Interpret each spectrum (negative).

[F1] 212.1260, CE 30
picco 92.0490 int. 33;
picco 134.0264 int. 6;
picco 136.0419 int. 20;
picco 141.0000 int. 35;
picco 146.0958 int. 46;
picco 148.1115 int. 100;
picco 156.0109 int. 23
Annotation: Unknown. The spectrum may be mixed. Elutes at 5.5 min.

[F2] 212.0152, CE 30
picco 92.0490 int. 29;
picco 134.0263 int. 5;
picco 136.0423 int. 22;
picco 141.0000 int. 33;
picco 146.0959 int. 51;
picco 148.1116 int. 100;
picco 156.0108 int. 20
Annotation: Not annotated. Elutes at 5.5 min.

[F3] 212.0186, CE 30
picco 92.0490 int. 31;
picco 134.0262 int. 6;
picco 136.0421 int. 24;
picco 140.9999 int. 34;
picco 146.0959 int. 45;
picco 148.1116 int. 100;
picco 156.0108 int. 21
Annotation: Unknown. The spectrum may be mixed. Elutes at 5.5 min.

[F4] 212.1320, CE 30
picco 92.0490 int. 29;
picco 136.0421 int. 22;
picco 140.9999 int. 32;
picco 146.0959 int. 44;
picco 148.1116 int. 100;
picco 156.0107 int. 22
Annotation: No confident match or formula. The spectrum may be mixed. Elutes at 5.5 min.

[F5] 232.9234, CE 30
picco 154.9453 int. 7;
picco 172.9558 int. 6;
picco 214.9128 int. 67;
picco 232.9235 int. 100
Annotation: Reads as inorganic or metal-containing ion. Elutes at 5.5 min.

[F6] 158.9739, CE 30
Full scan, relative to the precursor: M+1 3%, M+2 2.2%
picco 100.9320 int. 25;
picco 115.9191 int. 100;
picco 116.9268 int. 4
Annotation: Reads as inorganic or metal-containing ion. Elutes at 5.5 min.

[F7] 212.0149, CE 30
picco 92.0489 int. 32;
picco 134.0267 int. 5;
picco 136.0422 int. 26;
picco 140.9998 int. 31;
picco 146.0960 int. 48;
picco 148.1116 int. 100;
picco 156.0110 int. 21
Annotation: Unassigned. The spectrum may be mixed. Elutes at 5.5 min.

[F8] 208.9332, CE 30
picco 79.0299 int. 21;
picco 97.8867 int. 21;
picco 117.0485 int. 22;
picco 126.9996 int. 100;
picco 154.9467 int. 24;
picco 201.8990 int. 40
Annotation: Reads as inorganic or metal-containing ion. A better scan would help confirm this. Elutes at 5.6 min.

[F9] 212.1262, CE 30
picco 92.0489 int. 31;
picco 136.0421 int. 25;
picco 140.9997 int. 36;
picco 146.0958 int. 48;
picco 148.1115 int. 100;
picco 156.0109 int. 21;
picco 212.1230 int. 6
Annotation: Unassigned. The spectrum may be mixed. Elutes at 5.6 min.

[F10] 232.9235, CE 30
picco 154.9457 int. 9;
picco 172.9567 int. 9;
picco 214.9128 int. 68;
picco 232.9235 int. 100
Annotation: Reads as inorganic or metal-containing ion. Elutes at 5.6 min.

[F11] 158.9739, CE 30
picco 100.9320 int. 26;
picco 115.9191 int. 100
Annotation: Reads as inorganic or metal-containing ion. Elutes at 5.6 min.

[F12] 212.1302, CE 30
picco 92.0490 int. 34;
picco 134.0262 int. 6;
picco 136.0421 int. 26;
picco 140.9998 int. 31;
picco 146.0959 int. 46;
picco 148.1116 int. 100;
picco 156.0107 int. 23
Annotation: No annotation. The spectrum may be mixed. Elutes at 5.6 min.

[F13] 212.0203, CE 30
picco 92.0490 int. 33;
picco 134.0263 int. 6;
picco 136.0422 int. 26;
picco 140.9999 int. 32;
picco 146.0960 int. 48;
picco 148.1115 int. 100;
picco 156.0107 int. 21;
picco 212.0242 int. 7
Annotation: Unknown. The spectrum may be mixed. Elutes at 5.6 min.

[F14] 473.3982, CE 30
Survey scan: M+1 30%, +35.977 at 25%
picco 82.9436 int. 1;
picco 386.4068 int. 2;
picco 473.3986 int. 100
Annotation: Best ion formula, uncertain: C31H53O3-. Another ion of the same compound would help confirm this. Elutes at 5.6 min.

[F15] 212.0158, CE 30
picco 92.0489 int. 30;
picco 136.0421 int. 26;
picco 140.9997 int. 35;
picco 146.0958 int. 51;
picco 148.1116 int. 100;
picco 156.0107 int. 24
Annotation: No annotation. The spectrum may be mixed. Elutes at 5.6 min.

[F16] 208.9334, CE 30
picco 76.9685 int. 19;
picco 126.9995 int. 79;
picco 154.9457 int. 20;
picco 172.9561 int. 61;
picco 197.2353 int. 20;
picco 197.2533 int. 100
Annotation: Reads as inorganic or metal-containing ion. A better scan would help confirm this. Elutes at 5.6 min.

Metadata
Species: Homo sapiens
Instrument: Thermo Q Exactive Plus Orbitrap
Sample metadata: material: jejunum lumen supernatant; time: time point 4; method: CSH, negative mode; factor: Time point 4
Title: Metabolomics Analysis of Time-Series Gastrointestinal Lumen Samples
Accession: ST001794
